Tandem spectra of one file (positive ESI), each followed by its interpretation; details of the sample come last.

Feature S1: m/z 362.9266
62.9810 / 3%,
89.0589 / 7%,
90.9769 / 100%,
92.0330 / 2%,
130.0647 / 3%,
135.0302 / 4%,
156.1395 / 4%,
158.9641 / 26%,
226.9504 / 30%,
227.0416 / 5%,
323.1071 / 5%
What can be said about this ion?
Reads as salt cluster ion (C5H5O10Na6+). tR 1189 s.

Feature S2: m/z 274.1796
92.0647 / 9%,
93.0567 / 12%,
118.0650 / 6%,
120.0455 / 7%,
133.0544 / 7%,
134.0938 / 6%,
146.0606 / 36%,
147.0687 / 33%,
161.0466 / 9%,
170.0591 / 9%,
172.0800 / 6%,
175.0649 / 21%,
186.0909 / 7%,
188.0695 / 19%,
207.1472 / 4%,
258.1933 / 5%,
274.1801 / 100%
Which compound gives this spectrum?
C17H24NO2+; most likely C17H23NO2 as [M+H]+. No structure assigned. tR 1189 s.
Candidates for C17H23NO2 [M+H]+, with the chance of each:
- 3-hydroxy-2-octyl-1H-quinolin-4-one, CCCCCCCCc1nc2ccccc2c(O)c1O (in silico), p=0.10
- 4-hydroxy-3-octyl-1H-quinolin-2-one, CCCCCCCCc1c(O)c2ccccc2[nH]c1=O, p=0.05
- 2-heptyl-1-methoxy-4(1H)-quinolinone, CCCCCCCc1cc(=O)c2ccccc2n1OC, p=0.04
- none of these, p=0.81
Peak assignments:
- 93.0567 C6H7N+•
- 118.0650 C8H8N+
- 120.0455 C7H6NO+
- 146.0606 C9H8NO+
- 147.0687 C9H9NO+•
- 161.0466 C9H7NO2+•
- 186.0909 C12H12NO+ (loss of C5H12O)
- 274.1801 C17H24NO2+ (precursor)

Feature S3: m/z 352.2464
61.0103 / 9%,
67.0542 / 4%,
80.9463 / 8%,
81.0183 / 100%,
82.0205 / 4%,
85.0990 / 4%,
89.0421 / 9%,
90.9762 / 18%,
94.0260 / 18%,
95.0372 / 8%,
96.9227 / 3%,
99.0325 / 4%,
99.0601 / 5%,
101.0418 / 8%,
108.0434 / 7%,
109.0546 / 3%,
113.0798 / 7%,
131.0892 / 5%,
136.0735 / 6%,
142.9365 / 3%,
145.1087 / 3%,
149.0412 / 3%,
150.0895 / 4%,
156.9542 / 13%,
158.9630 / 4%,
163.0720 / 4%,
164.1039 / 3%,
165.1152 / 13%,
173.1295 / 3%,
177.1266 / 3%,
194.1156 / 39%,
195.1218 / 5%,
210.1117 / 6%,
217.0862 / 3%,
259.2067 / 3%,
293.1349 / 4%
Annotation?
C18H35NNaO4+; most likely C18H35NO4 as [M+Na]+. No structure assigned. This scan alone may not settle the call. tR 1190 s.
Candidates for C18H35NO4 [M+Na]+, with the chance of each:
- CCCCCCCCC1OOC(CCCCCCCC(N)=O)O1 (in silico), p=0.11
- none of these, p=0.89
Peak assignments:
- 81.0183 CH5O4+
- 94.0260 C3H5NNaO+
- 136.0735 C6H11NNaO+
- 165.1152 C10H15NO+•
- 194.1156 C9H17NNaO2+

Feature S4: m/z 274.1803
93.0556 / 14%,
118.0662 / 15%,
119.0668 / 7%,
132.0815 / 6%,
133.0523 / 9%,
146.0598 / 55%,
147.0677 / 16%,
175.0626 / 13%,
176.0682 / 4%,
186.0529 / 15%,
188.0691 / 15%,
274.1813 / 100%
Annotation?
C17H24NO2+; most likely C17H23NO2 as [M+H]+. No structure assigned. tR 1190 s.
Peak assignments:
- 118.0662 C8H8N+
- 132.0815 C9H10N+
- 133.0523 C8H7NO+•
- 146.0598 C9H8NO+
- 147.0677 C9H9NO+•
- 175.0626 C10H9NO2+•
- 274.1813 C17H24NO2+ (precursor)

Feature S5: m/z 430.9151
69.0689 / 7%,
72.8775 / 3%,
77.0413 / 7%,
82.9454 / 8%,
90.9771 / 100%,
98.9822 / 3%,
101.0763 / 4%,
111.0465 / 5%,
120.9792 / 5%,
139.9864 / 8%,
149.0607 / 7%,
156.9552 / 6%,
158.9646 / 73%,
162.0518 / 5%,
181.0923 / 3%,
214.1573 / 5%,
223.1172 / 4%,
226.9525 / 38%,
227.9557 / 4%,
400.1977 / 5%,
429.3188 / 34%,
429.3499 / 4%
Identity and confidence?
Reads as salt cluster ion (C6H6O12Na7+). tR 1192 s.

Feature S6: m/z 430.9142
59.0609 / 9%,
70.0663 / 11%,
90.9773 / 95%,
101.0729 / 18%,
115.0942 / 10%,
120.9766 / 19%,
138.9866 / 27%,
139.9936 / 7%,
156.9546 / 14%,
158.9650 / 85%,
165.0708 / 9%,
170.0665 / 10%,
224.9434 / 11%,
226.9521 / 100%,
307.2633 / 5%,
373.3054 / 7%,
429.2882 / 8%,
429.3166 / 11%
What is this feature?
Reads as salt cluster ion (C6H6O12Na7+). tR 1192 s.

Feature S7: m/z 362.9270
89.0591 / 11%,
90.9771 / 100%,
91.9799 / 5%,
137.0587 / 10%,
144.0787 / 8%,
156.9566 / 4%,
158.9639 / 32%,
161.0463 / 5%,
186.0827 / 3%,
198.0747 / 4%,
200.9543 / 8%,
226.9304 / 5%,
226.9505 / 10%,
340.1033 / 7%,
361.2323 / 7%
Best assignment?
Reads as salt cluster ion (C5H5O10Na6+). This scan alone may not settle the call. tR 1193 s.

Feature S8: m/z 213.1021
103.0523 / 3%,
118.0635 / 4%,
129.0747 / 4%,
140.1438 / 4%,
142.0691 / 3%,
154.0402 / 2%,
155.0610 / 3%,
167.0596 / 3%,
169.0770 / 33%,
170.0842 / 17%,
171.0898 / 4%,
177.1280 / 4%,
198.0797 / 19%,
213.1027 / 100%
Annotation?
C13H13N2O+; most likely C13H12N2O as [M+H]+. No structure assigned. This scan alone may not settle the call. tR 1196 s.
Candidates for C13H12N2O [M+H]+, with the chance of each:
- Harmine, COc1ccc2c(c1)[nH]c1c(C)nccc12, p=0.31
- 6-Methoxyharman, COc1ccc2[nH]c3c(C)nccc3c2c1, p=0.08
- none of these, p=0.61
Peak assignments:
- 155.0610 C10H7N2+ (loss of C3H6O)
- 169.0770 C11H9N2+ (loss of C2H4O)
- 170.0842 C11H10N2+•
- 198.0797 C12H10N2O+•
- 213.1027 C13H13N2O+ (precursor)

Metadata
Organism: Pseudomonas aeruginosa
MS platform: timsTOF Pro
Study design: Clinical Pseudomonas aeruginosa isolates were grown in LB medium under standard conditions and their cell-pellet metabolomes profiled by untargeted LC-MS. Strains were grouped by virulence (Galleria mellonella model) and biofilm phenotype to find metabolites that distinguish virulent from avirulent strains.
Material: bacterial cell pellet
Time: grown to OD600 about 2
Strain: isolate MHH16563
Method: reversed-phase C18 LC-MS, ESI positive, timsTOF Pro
Extract: methanol
Medium: LB medium
Dataset: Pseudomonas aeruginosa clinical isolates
Keywords: Pseudomonas aeruginosa
